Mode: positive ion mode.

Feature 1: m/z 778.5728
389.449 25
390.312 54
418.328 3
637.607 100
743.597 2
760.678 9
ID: Composition C45H81NO7P+; not identified further. This scan alone may not settle the call. tR 1301 s.

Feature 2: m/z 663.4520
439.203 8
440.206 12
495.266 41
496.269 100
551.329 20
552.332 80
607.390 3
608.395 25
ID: Likely Tris(2,4-di-tert-butylphenyl)phosphate, CC(C)(C)c1ccc(OP(=O)(Oc2ccc(C(C)(C)C)cc2C(C)(C)C)Oc2ccc(C(C)(C)C)cc2C(C)(C)C)c(C(C)(C)C)c1 (C42H63O4P, [M+H]+). tR 1264 s.

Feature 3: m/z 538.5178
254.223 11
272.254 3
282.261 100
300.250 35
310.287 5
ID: Composition C34H68NO3+; not identified further. This scan alone may not settle the call. Some main peaks are unassigned, so the spectrum may be mixed. tR 1335 s.

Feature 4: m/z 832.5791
146.982 41 C2H5NaO4P+
341.305 7 C21H41O3+
489.237 4 C25H39NaO6P+
627.534 15 C41H71O4+
649.516 100
773.508 15 C43H75NaO8P+ loss of C3H9N
832.582 4 C46H84NNaO8P+ (precursor)
ID: Tentatively the lipid PC 38:4 (C46H84NO8P, [M+Na]+). (p = 0.50). tR 1242 s.

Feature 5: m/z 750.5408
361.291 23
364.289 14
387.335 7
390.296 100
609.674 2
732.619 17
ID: Composition C43H77NO7P+; not identified further. This scan alone may not settle the call. tR 1218 s.

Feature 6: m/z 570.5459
93.069 4 C7H9+
95.085 25 C7H11+
97.101 6 C7H13+
109.101 17 C8H13+
111.117 6 C8H15+
121.101 13 C9H13+
123.117 10 C9H15+
135.117 13 C10H15+
137.132 4 C10H17+
149.132 6 C11H17+
225.221 15 C15H29O+
254.286 7
272.296 17
570.547 100 C35H72NO4+ (precursor)
ID: Ion formula probably C35H72NO4+. This scan alone may not settle the call. (p = 0.53). tR 1184 s.

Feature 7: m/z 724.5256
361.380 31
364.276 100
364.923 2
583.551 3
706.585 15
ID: Composition C41H75NO7P+; not identified further. Class: Glycerophospholipids. This scan alone may not settle the call. (p = 0.91). tR 1202 s.

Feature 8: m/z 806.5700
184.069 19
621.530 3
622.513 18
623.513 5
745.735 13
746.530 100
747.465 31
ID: Ion formula probably C46H81NO8P+. This scan alone may not settle the call. tR 1050 s.

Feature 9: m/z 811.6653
184.076 100 C12H10NO+
627.568 4
628.589 3
751.559 24
752.563 11
793.682 23
ID: Probably SM 42:3;O2, C47H91N2O6P, as [M+H]+. (p = 0.75). tR 1325 s.

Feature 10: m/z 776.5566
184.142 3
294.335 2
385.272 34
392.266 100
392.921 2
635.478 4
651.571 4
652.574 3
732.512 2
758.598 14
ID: Ion formula probably C45H79NO7P+. This scan alone may not settle the call. tR 1283 s.

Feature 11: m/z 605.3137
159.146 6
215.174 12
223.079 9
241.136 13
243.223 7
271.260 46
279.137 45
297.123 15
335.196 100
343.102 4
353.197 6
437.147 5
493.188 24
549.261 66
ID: Composition C33H51O6P2+; not identified further. This scan alone may not settle the call. tR 1210 s.

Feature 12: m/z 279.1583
149.023 100 C8H5O3+
219.743 2
ID: C16H23O4+; most likely C16H22O4 as [M+H]+. No structure assigned. Class: Benzene and substituted derivatives. (p = 0.79). tR 1206 s.
Structure candidates for C16H22O4 [M+H]+, most likely first: Dibutyl phthalate, CCCCOC(=O)c1ccccc1C(=O)OCCCC 0.27; Diisobutyl phthalate, CC(C)COC(=O)c1ccccc1C(=O)OCC(C)C 0.08; Octyl hydrogen phthalate, CCCCCCCCOC(=O)c1ccccc1C(=O)O 0.07; none of these 0.58

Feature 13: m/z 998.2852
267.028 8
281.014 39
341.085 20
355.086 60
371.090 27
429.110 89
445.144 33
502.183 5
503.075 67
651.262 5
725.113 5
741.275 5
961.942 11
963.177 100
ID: Reads as siloxane background ion. This scan alone may not settle the call. (p = 0.93). tR 1136 s.

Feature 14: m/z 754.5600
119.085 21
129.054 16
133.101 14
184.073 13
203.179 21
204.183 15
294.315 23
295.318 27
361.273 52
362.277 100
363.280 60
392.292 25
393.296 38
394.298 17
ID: By mass alone: 133.101 C10H13+, 129.054 C6H9O3+, 119.085 C9H11+. tR 1306 s.

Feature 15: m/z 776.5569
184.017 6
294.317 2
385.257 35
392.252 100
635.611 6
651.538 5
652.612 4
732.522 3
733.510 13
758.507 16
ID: Ion formula probably C45H79NO7P+. This scan alone may not settle the call. tR 1292 s.

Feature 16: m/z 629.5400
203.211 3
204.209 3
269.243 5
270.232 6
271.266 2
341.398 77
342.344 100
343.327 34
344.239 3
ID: Ion formula probably C41H71O4+. The selected precursor is its M+2 isotope peak. tR 1040 s.

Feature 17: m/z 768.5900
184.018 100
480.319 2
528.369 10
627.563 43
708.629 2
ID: Ion formula probably C44H83NO7P+. This scan alone may not settle the call. Some main peaks are unassigned, so the spectrum may be mixed. tR 1222 s.

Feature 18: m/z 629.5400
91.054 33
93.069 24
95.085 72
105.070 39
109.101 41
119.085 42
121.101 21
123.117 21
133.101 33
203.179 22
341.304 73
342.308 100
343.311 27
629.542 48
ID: Ion formula probably C41H71O4+. Class: Glycerolipids. The selected precursor is its M+2 isotope peak. (p = 0.82). tR 1030 s.

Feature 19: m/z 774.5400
120.966 15
145.998 4
164.008 23 C2H8NNaO4P+
184.073 100
185.077 19
186.078 6
307.299 9 C21H39O+
445.269 3
463.222 13 C23H37NaO6P+
611.541 4 C41H71O3+
633.521 27
651.532 4
731.499 34 C41H73NaO7P+ loss of C2H5N
774.541 3 C43H78NNaO7P+ (precursor)
ID: Ion formula probably C43H78NNaO7P+. Class: Glycerophospholipids. This scan alone may not settle the call. (p = 0.76). tR 1308 s.

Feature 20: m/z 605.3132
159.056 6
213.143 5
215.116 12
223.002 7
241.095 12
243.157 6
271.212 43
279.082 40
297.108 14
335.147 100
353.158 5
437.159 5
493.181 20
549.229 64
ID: Composition C33H51O6P2+; not identified further. This scan alone may not settle the call. Some main peaks are unassigned, so the spectrum may be mixed. tR 1220 s.

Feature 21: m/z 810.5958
627.583 20 C39H80O3P+
750.979 13
751.598 100 C43H85NaO6P+ loss of CHNO2
752.561 3
ID: Tentatively the lipid PC 36:1 (C44H86NO8P, [M+Na]+). This scan alone may not settle the call. (p = 0.67). tR 1315 s.

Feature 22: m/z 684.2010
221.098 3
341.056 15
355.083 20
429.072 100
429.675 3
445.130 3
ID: Reads as siloxane background ion. This scan alone may not settle the call. (p = 0.93). tR 1301 s.

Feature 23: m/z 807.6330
146.982 12 C2H5NaO4P+
584.577 3
602.588 2
624.569 100
748.562 29 C42H80NNaO6P+ loss of C3H9N
807.636 3 C45H89N2NaO6P+ (precursor)
ID: Tentatively the lipid SM 40:2;O2 (C45H89N2O6P, [M+Na]+). (p = 0.51). tR 1342 s.

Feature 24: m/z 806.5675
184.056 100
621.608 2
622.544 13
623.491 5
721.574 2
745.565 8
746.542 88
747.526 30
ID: Ion formula probably C46H81NO8P+. This scan alone may not settle the call. tR 1078 s.

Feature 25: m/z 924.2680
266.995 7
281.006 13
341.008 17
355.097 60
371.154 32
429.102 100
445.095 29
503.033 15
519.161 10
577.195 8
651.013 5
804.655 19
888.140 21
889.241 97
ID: Reads as siloxane background ion. This scan alone may not settle the call. (p = 0.93). tR 1050 s.

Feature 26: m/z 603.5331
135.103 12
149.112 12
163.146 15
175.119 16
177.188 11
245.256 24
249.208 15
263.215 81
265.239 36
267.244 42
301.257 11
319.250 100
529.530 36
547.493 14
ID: Ion formula probably C39H71O4+. This scan alone may not settle the call. tR 1038 s.

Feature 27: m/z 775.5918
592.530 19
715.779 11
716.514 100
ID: Ion formula probably C42H84N2O8P+. This scan alone may not settle the call. tR 1161 s.

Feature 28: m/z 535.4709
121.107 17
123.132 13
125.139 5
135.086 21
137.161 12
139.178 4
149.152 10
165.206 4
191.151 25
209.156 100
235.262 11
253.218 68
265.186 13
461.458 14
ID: Ion formula probably C34H63O4+. This scan alone may not settle the call. tR 1073 s.

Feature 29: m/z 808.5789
95.085 3
146.981 100 C2H5NaO4P+
184.073 6
465.236 6 C23H39NaO6P+
603.534 49
625.515 99
749.507 26 C41H75NaO8P+ loss of C3H9N
808.581 10 C44H84NNaO8P+ (precursor)
ID: C44H84NNaO8P+; most likely C44H84NO8P as [M+Na]+. No structure assigned. Class: Glycerophospholipids. (p = 0.70). tR 1253 s.

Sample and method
Source: Homo sapiens
MS platform: LTQ Velos ETD
Material: blood plasma
Clinical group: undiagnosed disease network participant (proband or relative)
Method: LC-MS/MS lipidomics, positive mode
Title: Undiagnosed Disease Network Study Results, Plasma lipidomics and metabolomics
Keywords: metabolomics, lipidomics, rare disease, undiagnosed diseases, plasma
